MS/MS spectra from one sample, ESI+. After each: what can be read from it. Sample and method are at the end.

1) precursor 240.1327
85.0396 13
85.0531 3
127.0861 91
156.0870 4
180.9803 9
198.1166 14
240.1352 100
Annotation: Ion formula probably C11H18N3O3+. (p = 0.59). Observed at 4.0 min.
Annotated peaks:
  240.1352 precursor
  127.0861 C6H11N2O+
  85.0396 C3H5N2O+

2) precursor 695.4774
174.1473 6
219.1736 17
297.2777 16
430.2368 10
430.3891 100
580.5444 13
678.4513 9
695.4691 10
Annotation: Ion formula probably C40H63N4O6+. (p = 0.51). Observed at 4.1 min.
Annotated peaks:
  695.4691 precursor
  678.4513 C40H60N3O6+ (NH3 lost)
  430.3891 C25H52NO4+
  430.2368 C23H32N3O5+
  219.1736 C15H23O+

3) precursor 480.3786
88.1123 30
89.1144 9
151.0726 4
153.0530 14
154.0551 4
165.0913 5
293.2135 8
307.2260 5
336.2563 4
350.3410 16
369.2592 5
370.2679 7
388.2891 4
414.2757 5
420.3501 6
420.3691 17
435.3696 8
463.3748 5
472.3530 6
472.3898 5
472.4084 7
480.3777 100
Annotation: Fragments with one fitting formula: 88.1123 C5H14N+. Formula candidates: C27H50N3O4+ (score 0.16, explains 66%). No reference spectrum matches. Observed at 4.2 min.

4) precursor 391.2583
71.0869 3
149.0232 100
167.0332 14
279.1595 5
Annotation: Formula candidates: C22H35N2O4+ (score 0.21, explains 82%). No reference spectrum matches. Observed at 5.0 min.

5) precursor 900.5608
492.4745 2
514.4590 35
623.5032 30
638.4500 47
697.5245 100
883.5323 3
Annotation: Ion formula probably C47H83NO13P+. (p = 0.61). Observed at 5.2 min.
Annotated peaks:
  697.5245 C40H73O9+

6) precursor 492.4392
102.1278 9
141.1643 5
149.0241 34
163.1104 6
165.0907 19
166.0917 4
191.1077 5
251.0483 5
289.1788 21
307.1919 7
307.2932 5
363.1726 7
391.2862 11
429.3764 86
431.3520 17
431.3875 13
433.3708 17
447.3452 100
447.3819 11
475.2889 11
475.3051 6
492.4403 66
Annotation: Neutral losses: C2H7N to 447.3819. Fragments with one fitting formula: 102.1278 C6H16N+. Formula: undetermined. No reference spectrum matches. Observed at 5.5 min.

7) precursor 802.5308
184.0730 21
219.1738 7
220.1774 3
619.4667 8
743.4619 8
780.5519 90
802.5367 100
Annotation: Ion formula probably C44H78NNaO8P+. Observed at 5.6 min.

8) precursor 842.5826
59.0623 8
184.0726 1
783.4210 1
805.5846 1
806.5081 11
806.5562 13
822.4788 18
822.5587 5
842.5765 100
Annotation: Ion formula probably C50H76N5O6+. Another ion of the same compound would help confirm this. Observed at 5.7 min.

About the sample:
Organism or sample type: Mus musculus
Material: plasma
Treatment: maternal control diet plus BPA
Time: 10 months
Project: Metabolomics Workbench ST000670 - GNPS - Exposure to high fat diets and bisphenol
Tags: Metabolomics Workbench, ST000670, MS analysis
